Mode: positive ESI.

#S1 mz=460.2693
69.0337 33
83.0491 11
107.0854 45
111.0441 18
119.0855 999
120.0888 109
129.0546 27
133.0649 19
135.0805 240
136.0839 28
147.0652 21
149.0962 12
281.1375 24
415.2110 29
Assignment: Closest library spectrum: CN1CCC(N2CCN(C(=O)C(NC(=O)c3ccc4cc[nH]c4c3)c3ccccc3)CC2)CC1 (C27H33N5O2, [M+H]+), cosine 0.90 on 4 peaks; too weak to name it. By mass alone: 119.0855 C9H11+. Retention 4.9 min.

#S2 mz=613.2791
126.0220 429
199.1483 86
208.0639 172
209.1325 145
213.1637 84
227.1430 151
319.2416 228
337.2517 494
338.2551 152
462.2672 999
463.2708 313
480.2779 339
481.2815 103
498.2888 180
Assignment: Tentatively 3-Sulfocholyltaurine, CC(CCC(=O)NCCS(=O)(=O)O)C1CCC2C3C(O)CC4CC(OS(=O)(=O)O)CCC4(C)C3CC(O)C12C or a related isomer (C26H45NO10S2, [M+NH4]+). Class: Steroids and steroid derivatives. Confidence 0.52. Retention 4.9 min.
Fragment ions: m/z 498.2888 C23H48NO6S2+ loss of C3HNO4 | m/z 480.2779 C22H42NO10+ loss of C4H7NS2 | m/z 462.2672 C22H40NO9+ loss of C4H9NOS2 | m/z 227.1430 C16H19O+ | m/z 213.1637 C16H21+ | m/z 208.0639 C7H14NO4S+ | m/z 199.1483 C15H19+ | m/z 126.0220 C2H8NO3S+
Ranked candidates for C26H45NO10S2 [M+NH4]+: 3-Sulfocholyltaurine, CC(CCC(=O)NCCS(=O)(=O)O)C1CCC2C3C(O)CC4CC(OS(=O)(=O)O)CCC4(C)C3CC(O)C12C 0.28 | CC(CCC(=O)NCCS(=O)(=O)O)C1CCC2C3C(OS(=O)(=O)O)CC4CC(O)CCC4(C)C3CC(O)C12C 0.14 | CC(CCC(=O)NCCS(=O)(=O)O)C1CCC2C3C(O)CC4CC(O)CCC4(C)C3CC(OS(=O)(=O)O)C12C (in silico) 0.03 | other 0.55

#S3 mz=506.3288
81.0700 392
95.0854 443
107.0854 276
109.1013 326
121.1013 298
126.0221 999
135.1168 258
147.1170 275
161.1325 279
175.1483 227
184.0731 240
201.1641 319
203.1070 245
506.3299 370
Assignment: Tentatively 3alpha,7alpha-dihydroxy-5beta-cholestan-26-oyl taurine, CC(CCCC(C)C1CCC2C3C(O)CC4CC(O)CCC4(C)C3CCC12C)C(=O)NCCS(=O)(=O)O or a related isomer (C29H51NO6S, [M+H-2H2O]+). Class: Steroids and steroid derivatives. Confidence 0.51. Retention 4.9 min.
Fragment ions: m/z 506.3299 precursor | m/z 203.1070 C13H15O2+ | m/z 201.1641 C15H21+ | m/z 184.0731 C9H12O4+• | m/z 175.1483 C13H19+ | m/z 161.1325 C12H17+ | m/z 147.1170 C11H15+ | m/z 135.1168 C10H15+ | m/z 126.0221 C2H8NO3S+ | m/z 121.1013 C9H13+ | m/z 109.1013 C8H13+ | m/z 107.0854 C8H11+ | m/z 95.0854 C7H11+ | m/z 81.0700 C6H9+
Ranked candidates for C29H51NO6S [M+H-2H2O]+: 3alpha,7alpha-dihydroxy-5beta-cholestan-26-oyl taurine, CC(CCCC(C)C1CCC2C3C(O)CC4CC(O)CCC4(C)C3CCC12C)C(=O)NCCS(=O)(=O)O 0.39 | other 0.61

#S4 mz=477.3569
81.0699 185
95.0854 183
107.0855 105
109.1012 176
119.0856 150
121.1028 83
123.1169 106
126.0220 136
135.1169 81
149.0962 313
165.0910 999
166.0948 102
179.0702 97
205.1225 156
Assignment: Likely formula C29H48O5 ([M+H]+, ion C29H49O5+). Class: Prenol lipids. Confidence 0.85. Retention 4.9 min.
Fragment ions: m/z 205.1225 C13H17O2+ | m/z 179.0702 C10H11O3+ | m/z 165.0910 C10H13O2+ | m/z 149.0962 C10H13O+ | m/z 135.1169 C10H15+ | m/z 123.1169 C9H15+ | m/z 119.0856 C9H11+ | m/z 109.1012 C8H13+ | m/z 107.0855 C8H11+ | m/z 95.0854 C7H11+ | m/z 81.0699 C6H9+

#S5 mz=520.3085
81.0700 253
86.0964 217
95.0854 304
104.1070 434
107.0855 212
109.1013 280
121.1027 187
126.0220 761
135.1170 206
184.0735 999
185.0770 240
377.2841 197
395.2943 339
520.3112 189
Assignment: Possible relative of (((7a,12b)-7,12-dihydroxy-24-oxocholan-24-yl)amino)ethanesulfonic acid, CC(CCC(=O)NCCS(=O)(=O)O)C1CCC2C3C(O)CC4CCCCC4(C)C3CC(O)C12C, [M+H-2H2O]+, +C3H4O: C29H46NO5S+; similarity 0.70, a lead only. By mass alone: 135.1170 C10H15+, 109.1013 C8H13+, 107.0855 C8H11+, 104.1070 C5H14NO+, 95.0854 C7H11+, 86.0964 C5H12N+, 81.0700 C6H9+. Retention 5.0 min.

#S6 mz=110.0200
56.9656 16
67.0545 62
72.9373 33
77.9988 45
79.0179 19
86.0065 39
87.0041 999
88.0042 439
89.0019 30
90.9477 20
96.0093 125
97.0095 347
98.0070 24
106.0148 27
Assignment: Likely magnesium adduct ion: MgC2H4N3O+. This scan alone may not settle the call. Confidence 0.89. Retention 5.0 min.

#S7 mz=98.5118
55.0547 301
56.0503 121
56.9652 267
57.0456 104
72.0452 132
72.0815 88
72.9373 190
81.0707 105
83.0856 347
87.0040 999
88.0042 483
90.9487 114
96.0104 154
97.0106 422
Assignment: Unknown. Retention 5.0 min.

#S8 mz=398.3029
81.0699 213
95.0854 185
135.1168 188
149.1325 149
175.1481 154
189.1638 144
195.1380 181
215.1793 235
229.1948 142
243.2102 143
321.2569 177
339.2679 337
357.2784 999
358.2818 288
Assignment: Ion formula probably C26H40NO2+. Confidence 0.65. Retention 5.0 min.
Fragment ions: m/z 357.2784 C24H37O2+ loss of C2H3N | m/z 339.2679 C24H35O+ loss of C2H5NO | m/z 321.2569 C24H33+ loss of C2H7NO2 | m/z 243.2102 C18H27+ loss of C8H13NO2 | m/z 229.1948 C17H25+ loss of C9H15NO2 | m/z 215.1793 C16H23+ loss of C10H17NO2 | m/z 195.1380 C12H19O2+ | m/z 189.1638 C14H21+ | m/z 175.1481 C13H19+ | m/z 149.1325 C11H17+ | m/z 135.1168 C10H15+ | m/z 95.0854 C7H11+ | m/z 81.0699 C6H9+
Ranked candidates for C26H43NO4 [M+H-2H2O]+: CC(=O)NC1CC2CC(O)CCC2(C)C2CCC3(C)C(C(C)CCC(=O)O)CCC3C12 0.10 | CC(=O)NC1CCC2(C)C(C1)CC(O)C1C2CCC2(C)C(C(C)CCC(=O)O)CCC12 (in silico) 0.07 | other 0.83

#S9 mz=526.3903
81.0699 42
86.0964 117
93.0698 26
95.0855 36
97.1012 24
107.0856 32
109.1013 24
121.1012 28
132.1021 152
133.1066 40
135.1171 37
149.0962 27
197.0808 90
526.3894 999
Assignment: Candidate ion formulas, none certain: C33H52NO4+ (87% of fragment height). By mass alone: 135.1171 C10H15+, 121.1012 C9H13+, 109.1013 C8H13+, 107.0856 C8H11+, 97.1012 C7H13+, 95.0855 C7H11+, 93.0698 C7H9+, 86.0964 C5H12N+, 81.0699 C6H9+. Retention 5.0 min.

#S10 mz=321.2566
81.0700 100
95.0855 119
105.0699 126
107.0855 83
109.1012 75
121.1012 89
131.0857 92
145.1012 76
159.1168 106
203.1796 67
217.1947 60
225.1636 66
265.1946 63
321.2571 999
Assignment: Ion formula probably C24H33+. This spectrum alone may not be enough to confirm it. Confidence 0.59. Retention 5.0 min.
Fragment ions: m/z 321.2571 precursor | m/z 265.1946 C20H25+ loss of C4H8 | m/z 225.1636 C17H21+ loss of C7H12 | m/z 217.1947 C16H25+ loss of C8H8 | m/z 203.1796 C15H23+ loss of C9H10 | m/z 159.1168 C12H15+ loss of C12H18 | m/z 145.1012 C11H13+ loss of C13H20 | m/z 131.0857 C10H11+ loss of C14H22 | m/z 121.1012 C9H13+ | m/z 109.1012 C8H13+ | m/z 107.0855 C8H11+ | m/z 105.0699 C8H9+ | m/z 95.0855 C7H11+ | m/z 81.0700 C6H9+
Ranked candidates for C24H36O2 [M+H-2H2O]+: CC12CCC(O)CC1=CC(O)C1C2CCC2(C)C(C3=CCCC3)CCC12 0.20 | CC#CC(C)(O)C1CCC2C3CC=C4CC(O)CCC4(C)C3CCC21C 0.04 | CC12CCC(C3=CCCC3)CC1=CC(O)C1C2CCC2(C)C(O)CCC12 0.04 | other 0.72

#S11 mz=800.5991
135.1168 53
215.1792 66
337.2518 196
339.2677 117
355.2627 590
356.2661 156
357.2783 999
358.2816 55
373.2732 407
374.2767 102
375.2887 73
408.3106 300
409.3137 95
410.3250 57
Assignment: Ion formula probably C48H82NO8+. This ion alone may not settle the call. Confidence 0.63. Retention 5.0 min.
Fragment ions: m/z 410.3250 C24H44NO4+ | m/z 408.3106 C24H42NO4+ | m/z 375.2887 C24H39O3+ | m/z 373.2732 C24H37O3+ | m/z 357.2783 C24H37O2+ | m/z 355.2627 C24H35O2+ | m/z 339.2677 C24H35O+ | m/z 337.2518 C24H33O+ | m/z 215.1792 C16H23+ | m/z 135.1168 C10H15+

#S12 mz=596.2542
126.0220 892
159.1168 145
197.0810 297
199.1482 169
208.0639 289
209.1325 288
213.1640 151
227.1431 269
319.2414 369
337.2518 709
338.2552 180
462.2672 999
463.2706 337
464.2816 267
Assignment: Tentatively 3-Sulfocholyltaurine, CC(CCC(=O)NCCS(=O)(=O)O)C1CCC2C3C(O)CC4CC(OS(=O)(=O)O)CCC4(C)C3CC(O)C12C or a related isomer (C26H45NO10S2, [M+H]+). Class: Steroids and steroid derivatives. Confidence 0.52. Retention 5.1 min.
Fragment ions: m/z 462.2672 C22H40NO9+ loss of C4H6OS2 | m/z 337.2518 C24H33O+ | m/z 319.2414 C24H31+ | m/z 227.1431 C16H19O+ | m/z 213.1640 C16H21+ | m/z 209.1325 C16H17+ | m/z 208.0639 C7H14NO4S+ | m/z 199.1482 C15H19+ | m/z 197.0810 C10H13O4+ | m/z 159.1168 C12H15+ | m/z 126.0220 C2H8NO3S+
Ranked candidates for C26H45NO10S2 [M+H]+: 3-Sulfocholyltaurine, CC(CCC(=O)NCCS(=O)(=O)O)C1CCC2C3C(O)CC4CC(OS(=O)(=O)O)CCC4(C)C3CC(O)C12C 0.40 | CC(CCC(=O)NCCS(=O)(=O)O)C1CCC2C3C(OS(=O)(=O)O)CC4CC(O)CCC4(C)C3CC(O)C12C 0.13 | CC(CCC(=O)NCCS(=O)(=O)O)C1CCC2C3C(OS(=O)(=O)O)C(O)C4CC(O)CCC4(C)C3CCC12C 0.06 | other 0.41

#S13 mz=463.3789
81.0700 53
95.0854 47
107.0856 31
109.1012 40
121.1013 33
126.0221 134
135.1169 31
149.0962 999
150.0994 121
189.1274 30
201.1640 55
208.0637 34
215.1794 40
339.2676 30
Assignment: Likely formula C29H50O4 ([M+H]+, ion C29H51O4+). Confidence 0.78. Retention 5.1 min.
Fragment ions: m/z 215.1794 C16H23+ | m/z 201.1640 C15H21+ | m/z 149.0962 C10H13O+ | m/z 109.1012 C8H13+ | m/z 95.0854 C7H11+ | m/z 81.0700 C6H9+

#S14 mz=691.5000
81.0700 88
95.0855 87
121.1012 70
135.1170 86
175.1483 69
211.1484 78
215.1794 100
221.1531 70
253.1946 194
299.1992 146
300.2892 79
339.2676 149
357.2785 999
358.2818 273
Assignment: Candidate ion formulas, none certain: C36H72N2O8P+ (96% of fragment height). By mass alone: 135.1170 C10H15+, 121.1012 C9H13+, 95.0855 C7H11+, 81.0700 C6H9+. Retention 5.1 min.

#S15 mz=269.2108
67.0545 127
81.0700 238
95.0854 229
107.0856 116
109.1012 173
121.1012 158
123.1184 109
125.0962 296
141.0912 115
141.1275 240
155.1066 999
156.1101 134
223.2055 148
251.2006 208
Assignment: A weak lead: FA 16:2;O, C16H28O3, [M+H]+. Confidence 0.54. Retention 5.2 min.
Fragment ions: m/z 251.2006 C16H27O2+ loss of H2O | m/z 223.2055 C15H27O+ loss of CH2O2 | m/z 155.1066 C9H15O2+ loss of C7H14O | m/z 141.1275 C9H17O+ loss of C7H12O2 | m/z 141.0912 C8H13O2+ loss of C8H16O | m/z 125.0962 C8H13O+ loss of C8H16O2 | m/z 121.1012 C9H13+ loss of C7H16O3 | m/z 109.1012 C8H13+ loss of C8H16O3 | m/z 107.0856 C8H11+ loss of C8H18O3 | m/z 95.0854 C7H11+ loss of C9H18O3 | m/z 81.0700 C6H9+ loss of C10H20O3 | m/z 67.0545 C5H7+

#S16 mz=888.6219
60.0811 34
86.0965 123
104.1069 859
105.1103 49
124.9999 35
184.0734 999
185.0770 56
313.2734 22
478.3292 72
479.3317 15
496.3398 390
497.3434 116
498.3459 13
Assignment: By mass alone: 104.1069 C5H14NO+, 86.0965 C5H12N+. Retention 5.2 min.

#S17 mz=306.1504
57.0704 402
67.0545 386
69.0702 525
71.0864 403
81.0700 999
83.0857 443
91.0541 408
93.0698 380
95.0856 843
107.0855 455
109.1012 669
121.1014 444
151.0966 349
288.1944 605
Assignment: By mass alone: 121.1014 C9H13+, 109.1012 C8H13+, 107.0855 C8H11+, 95.0856 C7H11+, 93.0698 C7H9+, 91.0541 C7H7+, 83.0857 C6H11+, 81.0700 C6H9+, 71.0864 C5H11+, 69.0702 C5H9+, 67.0545 C5H7+, 57.0704 C4H9+. Retention 5.2 min.

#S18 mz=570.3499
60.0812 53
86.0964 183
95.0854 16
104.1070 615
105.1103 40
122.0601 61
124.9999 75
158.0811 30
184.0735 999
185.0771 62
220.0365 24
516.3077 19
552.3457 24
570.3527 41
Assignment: By mass alone: 104.1070 C5H14NO+, 86.0964 C5H12N+, 60.0812 C3H10N+. Retention 5.2 min.

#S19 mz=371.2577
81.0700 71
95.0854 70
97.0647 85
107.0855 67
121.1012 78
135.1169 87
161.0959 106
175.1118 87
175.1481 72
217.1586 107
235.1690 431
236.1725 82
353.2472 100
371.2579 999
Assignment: [M+H]+ of C24H34O3, probably 3-oxochola-4,6-dien-24-oate, CC(CCC(=O)O)C1CCC2C3C=CC4=CC(=O)CCC4(C)C3CCC12C. Class: Steroids and steroid derivatives. Confidence 0.86. Retention 5.2 min.
Fragment ions: m/z 371.2579 precursor | m/z 353.2472 C24H33O2+ loss of H2O | m/z 235.1690 C15H23O2+ loss of C9H12O | m/z 217.1586 C15H21O+ loss of C9H14O2 | m/z 175.1481 C13H19+ loss of C11H16O3 | m/z 175.1118 C12H15O+ loss of C12H20O2 | m/z 161.0959 C11H13O+ | m/z 135.1169 C10H15+ | m/z 121.1012 C9H13+ | m/z 107.0855 C8H11+ | m/z 97.0647 C6H9O+ | m/z 95.0854 C7H11+ | m/z 81.0700 C6H9+
Ranked candidates for C24H34O3 [M+H]+: 3-oxochola-4,6-dien-24-oate, CC(CCC(=O)O)C1CCC2C3C=CC4=CC(=O)CCC4(C)C3CCC12C 0.86 | C=CCC1CC2=CC(=O)CCC2(C)C2CCC3(C)C(CC(=O)O)CCC3C12 0.03 | other 0.11

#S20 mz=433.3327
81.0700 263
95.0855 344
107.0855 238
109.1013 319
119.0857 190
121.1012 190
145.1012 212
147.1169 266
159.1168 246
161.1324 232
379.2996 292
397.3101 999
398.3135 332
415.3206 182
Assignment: Tentatively trihydroxycholestanoic acid, CC(CCCC(C)C1CCC2C3C(O)CC4CC(O)CCC4(C)C3CC(O)C12C)C(=O)O or a related isomer (C27H46O5, [M+H-H2O]+). Class: Steroids and steroid derivatives. Confidence 0.51. Retention 5.3 min.
Fragment ions: m/z 415.3206 C27H43O3+ loss of H2O | m/z 397.3101 C27H41O2+ loss of 2 H2O | m/z 379.2996 C27H39O+ loss of 3 H2O | m/z 161.1324 C12H17+ | m/z 159.1168 C12H15+ | m/z 147.1169 C11H15+ | m/z 145.1012 C11H13+ | m/z 121.1012 C9H13+ | m/z 119.0857 C9H11+ | m/z 109.1013 C8H13+ | m/z 107.0855 C8H11+ | m/z 95.0855 C7H11+ | m/z 81.0700 C6H9+
Ranked candidates: 3beta,4beta-dihydroxycholest-5-en-26-oate, CC(CCCC(C)C1CCC2C3CC=C4C(O)C(O)CCC4(C)C3CCC12C)C(=O)O as [M+H]+ 0.05 | trihydroxycholestanoic acid, CC(CCCC(C)C1CCC2C3C(O)CC4CC(O)CCC4(C)C3CC(O)C12C)C(=O)O as [M+H-H2O]+ 0.04 | CC(CCCC(C)C1CC(O)C2C3C(O)CC4CC(O)CCC4(C)C3CCC12C)C(=O)O as [M+H-H2O]+ 0.03 | CC(CCCC(C)C1C(O)CC2C3C(O)CC4CC(O)CCC4(C)C3CCC21C)C(=O)O as [M+H-H2O]+ 0.03 | other 0.85

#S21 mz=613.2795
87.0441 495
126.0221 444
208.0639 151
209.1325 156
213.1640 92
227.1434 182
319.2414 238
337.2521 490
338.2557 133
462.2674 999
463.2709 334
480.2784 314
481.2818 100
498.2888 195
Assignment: Ion formula probably C26H49N2O10S2+. Confidence 0.69. Retention 5.3 min.
Fragment ions: m/z 498.2888 C23H48NO6S2+ loss of C3HNO4 | m/z 462.2674 C22H40NO9+ loss of C4H9NOS2 | m/z 227.1434 C16H19O+ | m/z 213.1640 C16H21+ | m/z 208.0639 C7H14NO4S+ | m/z 126.0221 C2H8NO3S+ | m/z 87.0441 C4H7O2+
Ranked candidates for C26H45NO10S2 [M+NH4]+: 3-Sulfocholyltaurine, CC(CCC(=O)NCCS(=O)(=O)O)C1CCC2C3C(O)CC4CC(OS(=O)(=O)O)CCC4(C)C3CC(O)C12C 0.17 | CC(CCC(=O)NCCS(=O)(=O)O)C1CCC2C3C(OS(=O)(=O)O)C(O)C4CC(O)CCC4(C)C3CCC12C 0.05 | CC(CCC(=O)NCCS(=O)(=O)O)C1CCC2C3C(OS(=O)(=O)O)CC4CC(O)CCC4(C)C3CC(O)C12C 0.05 | other 0.73

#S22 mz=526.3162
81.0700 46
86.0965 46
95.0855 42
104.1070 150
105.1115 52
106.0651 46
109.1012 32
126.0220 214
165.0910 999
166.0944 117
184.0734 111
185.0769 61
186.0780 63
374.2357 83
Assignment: Likely formula C28H47NO6S ([M+H]+, ion C28H48NO6S+). Class: Prenol lipids. Confidence 0.86. Retention 5.3 min.
Fragment ions: m/z 374.2357 C19H36NO4S+ loss of C9H12O2 | m/z 184.0734 C9H12O4+• | m/z 165.0910 C10H13O2+ | m/z 126.0220 C2H8NO3S+ | m/z 106.0651 C7H8N+ | m/z 104.1070 C5H14NO+ | m/z 95.0855 C7H11+ | m/z 86.0965 C5H12N+ | m/z 81.0700 C6H9+
Ranked candidates for C28H47NO6S [M+H]+: Cc1c(C)c2c(c(C)c1O)CCC(C)(CCCC(C)CCCC(C)CCC(=O)NCCS(=O)(=O)O)O2 (in silico) 0.15 | other 0.85

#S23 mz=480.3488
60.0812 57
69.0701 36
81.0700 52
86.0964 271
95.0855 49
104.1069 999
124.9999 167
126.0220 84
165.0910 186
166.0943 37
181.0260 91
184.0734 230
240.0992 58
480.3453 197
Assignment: By mass alone: 104.1069 C5H14NO+, 86.0964 C5H12N+, 81.0700 C6H9+, 60.0812 C3H10N+. Retention 5.3 min.

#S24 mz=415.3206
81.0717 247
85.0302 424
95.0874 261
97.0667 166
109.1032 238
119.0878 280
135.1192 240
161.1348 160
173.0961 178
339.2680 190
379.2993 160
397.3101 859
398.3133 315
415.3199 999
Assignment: Ion formula C27H43O3+; adduct and structure open. Some main peaks are unassigned, so the spectrum may be mixed. Retention 5.3 min.

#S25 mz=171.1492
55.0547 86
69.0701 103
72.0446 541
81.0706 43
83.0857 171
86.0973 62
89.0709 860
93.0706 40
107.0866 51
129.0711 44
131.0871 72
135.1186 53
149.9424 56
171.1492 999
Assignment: Likely formula C9H18N2O ([M+H]+, ion C9H19N2O+). Confidence 0.88. Retention 5.3 min.
Fragment ions: m/z 171.1492 precursor | m/z 93.0706 C7H9+ loss of C2H10N2O | m/z 89.0709 C3H9N2O+ loss of C6H10 | m/z 86.0973 C5H12N+ loss of C4H7NO | m/z 83.0857 C6H11+ loss of C3H8N2O | m/z 81.0706 C6H9+ loss of C3H10N2O | m/z 72.0446 C3H6NO+ loss of C6H13N | m/z 69.0701 C5H9+ loss of C4H10N2O | m/z 55.0547 C4H7+ loss of C5H12N2O
Ranked candidates for C9H18N2O [M+H]+: 3-Cyclohexyl-1,1-dimethylurea, CN(C)C(=O)NC1CCCCC1 0.47 | other 0.53

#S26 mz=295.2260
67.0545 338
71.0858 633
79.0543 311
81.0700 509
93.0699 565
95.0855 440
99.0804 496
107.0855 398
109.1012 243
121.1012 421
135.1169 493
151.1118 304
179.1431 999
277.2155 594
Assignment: Likely formula C18H30O3 ([M+H]+, ion C18H31O3+). Class: Fatty Acyls. Confidence 0.96. Retention 5.3 min.
Fragment ions: m/z 277.2155 C18H29O2+ loss of H2O | m/z 179.1431 C12H19O+ loss of C6H12O2 | m/z 151.1118 C10H15O+ loss of C8H16O2 | m/z 135.1169 C10H15+ loss of C8H16O3 | m/z 121.1012 C9H13+ loss of C9H18O3 | m/z 109.1012 C8H13+ loss of C10H18O3 | m/z 107.0855 C8H11+ loss of C10H20O3 | m/z 99.0804 C6H11O+ loss of C12H20O2 | m/z 95.0855 C7H11+ | m/z 93.0699 C7H9+ | m/z 81.0700 C6H9+ | m/z 79.0543 C6H7+ | m/z 71.0858 C5H11+ | m/z 67.0545 C5H7+

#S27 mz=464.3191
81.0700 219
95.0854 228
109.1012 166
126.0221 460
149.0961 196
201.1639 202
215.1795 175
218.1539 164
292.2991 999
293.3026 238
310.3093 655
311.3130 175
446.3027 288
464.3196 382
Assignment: Ion formula probably C23H46NO8+. This spectrum alone may not be enough to confirm it. Confidence 0.51. Retention 5.3 min.
Fragment ions: m/z 464.3196 precursor | m/z 310.3093 C20H40NO+ loss of C3H6O7 | m/z 292.2991 C20H38N+ loss of C3H8O8 | m/z 218.1539 C14H20NO+ | m/z 215.1795 C16H23+ | m/z 201.1639 C15H21+ | m/z 149.0961 C10H13O+ | m/z 109.1012 C8H13+ | m/z 95.0854 C7H11+ | m/z 81.0700 C6H9+

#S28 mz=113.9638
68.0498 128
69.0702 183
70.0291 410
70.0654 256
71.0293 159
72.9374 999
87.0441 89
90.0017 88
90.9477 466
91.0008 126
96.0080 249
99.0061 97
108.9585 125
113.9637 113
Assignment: Likely iron adduct ion: FeC2H4NO+. Confidence 0.97. Retention 5.3 min.

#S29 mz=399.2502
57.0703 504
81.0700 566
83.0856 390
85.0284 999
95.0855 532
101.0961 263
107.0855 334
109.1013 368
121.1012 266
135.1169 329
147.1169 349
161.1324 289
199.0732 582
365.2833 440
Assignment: [M+H]+ of C18H39O7P, probably Tri(butoxyethyl)phosphate, CCCCOCCOP(=O)(OCCOCCCC)OCCOCCCC. Confidence 0.84. Retention 5.3 min.
Fragment ions: m/z 199.0732 C6H16O5P+ | m/z 161.1324 C12H17+ | m/z 147.1169 C11H15+ | m/z 135.1169 C10H15+ | m/z 121.1012 C9H13+ | m/z 109.1013 C8H13+ | m/z 107.0855 C8H11+ | m/z 101.0961 C6H13O+ (piece *CCOCCCC) | m/z 95.0855 C7H11+ | m/z 85.0284 C4H5O2+ | m/z 83.0856 C6H11+ | m/z 81.0700 C6H9+ | m/z 57.0703 C4H9+ (piece *CCCC)
Ranked candidates for C18H39O7P [M+H]+: Tri(butoxyethyl)phosphate, CCCCOCCOP(=O)(OCCOCCCC)OCCOCCCC 0.84 | other 0.16

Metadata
Organism: Mus musculus
Instrument: Q-Exactive
Preparation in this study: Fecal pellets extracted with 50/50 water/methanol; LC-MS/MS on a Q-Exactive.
Medium: high-fat diet
Treatment: intermittent hypoxia (IHH)
Dose: 6 weeks
Time: collection 5
Extract: 50/50 water/methanol
Material: feces
Setting: In chamber
Latitude and longitude as deposited: 32.84 N, 117.26 W
Genotype: LDLR knockout
Cage: 5
Data set: Mouse Fecal Metabolites
Tags: Mouse, Fecal, Feces
MassIVE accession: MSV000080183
